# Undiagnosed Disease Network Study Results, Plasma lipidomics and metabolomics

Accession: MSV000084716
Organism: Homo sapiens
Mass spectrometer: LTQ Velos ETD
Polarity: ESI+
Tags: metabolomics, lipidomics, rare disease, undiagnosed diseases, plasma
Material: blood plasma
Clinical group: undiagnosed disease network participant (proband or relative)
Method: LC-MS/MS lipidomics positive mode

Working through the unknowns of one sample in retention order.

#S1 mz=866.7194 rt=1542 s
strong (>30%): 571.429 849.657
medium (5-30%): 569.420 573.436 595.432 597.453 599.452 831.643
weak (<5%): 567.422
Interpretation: Tentative composition C55H96NO6+.

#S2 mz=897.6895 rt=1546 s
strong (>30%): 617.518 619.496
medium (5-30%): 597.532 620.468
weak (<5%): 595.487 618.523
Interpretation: Ion formula C57H94NaO6+; adduct and structure open. This scan alone may not settle the call.

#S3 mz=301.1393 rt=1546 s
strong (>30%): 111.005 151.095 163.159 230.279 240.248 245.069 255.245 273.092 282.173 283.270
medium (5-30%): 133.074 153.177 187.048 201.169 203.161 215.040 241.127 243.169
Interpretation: Tentative composition C16H22NaO4+. This scan alone may not settle the call.

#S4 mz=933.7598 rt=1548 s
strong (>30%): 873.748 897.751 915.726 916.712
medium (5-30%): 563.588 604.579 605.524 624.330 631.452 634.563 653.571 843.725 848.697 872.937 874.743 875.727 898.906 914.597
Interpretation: Tentative composition C59H101N2O6+. Another ion of the same compound would help confirm this.

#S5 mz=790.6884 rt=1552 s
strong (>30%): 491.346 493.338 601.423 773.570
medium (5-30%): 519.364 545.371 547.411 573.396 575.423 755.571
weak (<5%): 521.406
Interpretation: Tentative composition C49H92NO6+. Much of the strong signal is not assigned to this ion.

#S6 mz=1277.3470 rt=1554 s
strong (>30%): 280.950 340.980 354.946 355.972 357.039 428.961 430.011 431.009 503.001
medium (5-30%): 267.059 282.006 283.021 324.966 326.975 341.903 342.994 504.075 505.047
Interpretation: Likely siloxane background ion. This scan alone may not settle the call. Confidence 0.93.

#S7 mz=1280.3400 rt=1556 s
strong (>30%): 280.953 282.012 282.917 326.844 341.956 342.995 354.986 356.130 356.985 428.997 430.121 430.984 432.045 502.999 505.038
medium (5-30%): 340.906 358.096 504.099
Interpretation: Likely siloxane background ion. This scan alone may not settle the call. Confidence 0.90.

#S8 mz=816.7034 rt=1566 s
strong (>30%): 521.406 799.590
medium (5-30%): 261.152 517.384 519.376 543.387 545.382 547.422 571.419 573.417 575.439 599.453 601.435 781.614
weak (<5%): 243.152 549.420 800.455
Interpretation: Tentative composition C51H94NO6+. Much of the strong signal is not assigned to this ion.

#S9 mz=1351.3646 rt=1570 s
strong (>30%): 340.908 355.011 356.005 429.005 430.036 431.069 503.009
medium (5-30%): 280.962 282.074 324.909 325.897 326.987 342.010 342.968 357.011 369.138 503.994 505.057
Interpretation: Likely siloxane background ion. This scan alone may not settle the call. Confidence 0.93.

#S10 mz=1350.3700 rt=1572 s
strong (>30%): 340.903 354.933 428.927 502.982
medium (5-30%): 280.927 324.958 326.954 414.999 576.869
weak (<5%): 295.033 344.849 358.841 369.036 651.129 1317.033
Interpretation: Likely siloxane background ion. This scan alone may not settle the call. Confidence 0.90.

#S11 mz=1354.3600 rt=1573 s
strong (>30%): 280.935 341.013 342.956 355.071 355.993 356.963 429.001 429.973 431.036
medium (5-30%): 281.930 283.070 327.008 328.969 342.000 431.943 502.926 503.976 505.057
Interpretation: Likely siloxane background ion. This scan alone may not settle the call. Confidence 0.93.

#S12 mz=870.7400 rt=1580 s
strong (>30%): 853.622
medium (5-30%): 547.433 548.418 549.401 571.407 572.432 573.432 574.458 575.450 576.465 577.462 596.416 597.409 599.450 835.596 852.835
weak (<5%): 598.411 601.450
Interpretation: Tentative composition C55H98NO6+. What was isolated is the M+2 isotope of that ion.

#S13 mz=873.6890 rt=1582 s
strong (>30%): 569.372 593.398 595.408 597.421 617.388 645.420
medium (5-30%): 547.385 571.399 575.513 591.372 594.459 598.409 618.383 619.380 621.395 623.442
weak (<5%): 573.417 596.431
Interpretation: Ion formula C55H94NaO6+; adduct and structure open. This scan alone may not settle the call.

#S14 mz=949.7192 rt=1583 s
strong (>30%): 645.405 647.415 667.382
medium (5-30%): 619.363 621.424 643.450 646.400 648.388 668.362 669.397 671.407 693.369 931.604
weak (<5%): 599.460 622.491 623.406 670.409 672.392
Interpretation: Ion formula C61H98NaO6+; adduct and structure open. This scan alone may not settle the call.

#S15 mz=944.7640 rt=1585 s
strong (>30%): 599.491 [C38H65NO4+•] 623.492 [C40H65NO4+•] 625.487 [C43H63NO2+•] 927.672
medium (5-30%): 269.233 337.273 [C21H37O3+] 339.284 597.455 601.573 [C37H77O5+] 621.467 645.464 647.476 649.456 909.724
weak (<5%): 285.222 287.175 311.295 [C20H39O2+] 627.604
Interpretation: Tentative composition C61H102NO6+. Class: Glycerolipids. Confidence 0.76.

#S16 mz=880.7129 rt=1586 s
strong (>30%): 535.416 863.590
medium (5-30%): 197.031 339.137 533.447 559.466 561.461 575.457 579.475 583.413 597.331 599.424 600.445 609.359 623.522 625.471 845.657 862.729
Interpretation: Tentative composition C52H99NO7P+. This scan alone may not settle the call.

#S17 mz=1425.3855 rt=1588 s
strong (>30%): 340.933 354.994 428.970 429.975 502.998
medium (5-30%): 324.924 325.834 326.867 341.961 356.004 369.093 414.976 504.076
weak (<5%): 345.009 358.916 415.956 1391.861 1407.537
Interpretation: Likely siloxane background ion. This scan alone may not settle the call. Confidence 0.93.

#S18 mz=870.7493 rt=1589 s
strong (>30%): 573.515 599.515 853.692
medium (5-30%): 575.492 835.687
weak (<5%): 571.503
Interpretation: Tentative composition C55H100NO6+.

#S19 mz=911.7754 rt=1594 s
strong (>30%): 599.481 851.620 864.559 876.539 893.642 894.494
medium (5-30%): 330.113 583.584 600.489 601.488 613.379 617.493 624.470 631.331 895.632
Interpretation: Tentative composition C57H103N2O6+. Another ion of the same compound would help confirm this.

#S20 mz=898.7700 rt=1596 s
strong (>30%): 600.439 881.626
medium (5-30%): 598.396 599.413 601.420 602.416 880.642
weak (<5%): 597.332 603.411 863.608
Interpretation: Tentative composition C57H102NO6+. What was isolated is the M+2 isotope of that ion.

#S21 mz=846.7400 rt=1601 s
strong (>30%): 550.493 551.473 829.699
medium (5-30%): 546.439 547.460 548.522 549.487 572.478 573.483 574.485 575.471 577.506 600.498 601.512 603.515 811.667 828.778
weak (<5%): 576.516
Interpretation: Tentative composition C53H98NO6+. What was isolated is the M+2 isotope of that ion.

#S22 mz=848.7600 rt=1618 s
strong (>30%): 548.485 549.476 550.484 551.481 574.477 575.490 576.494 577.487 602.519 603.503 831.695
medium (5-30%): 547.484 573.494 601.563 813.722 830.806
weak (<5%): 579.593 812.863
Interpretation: Tentative composition C53H100NO6+. What was isolated is the M+2 isotope of that ion.

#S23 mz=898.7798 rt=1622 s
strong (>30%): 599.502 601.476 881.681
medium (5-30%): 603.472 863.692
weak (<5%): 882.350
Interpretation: Ion formula C57H104NO6+; adduct and structure open. This scan alone may not settle the call.

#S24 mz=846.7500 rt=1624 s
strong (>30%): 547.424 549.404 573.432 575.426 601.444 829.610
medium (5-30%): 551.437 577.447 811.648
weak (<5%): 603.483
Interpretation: Ion formula C53H100NO6+; adduct and structure open. This scan alone may not settle the call. Much of the strong signal is not assigned to this ion.

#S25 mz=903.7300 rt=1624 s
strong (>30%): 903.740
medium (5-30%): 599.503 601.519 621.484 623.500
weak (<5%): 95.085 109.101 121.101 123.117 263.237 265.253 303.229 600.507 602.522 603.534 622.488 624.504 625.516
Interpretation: Tentative composition C57H98NaO6+.
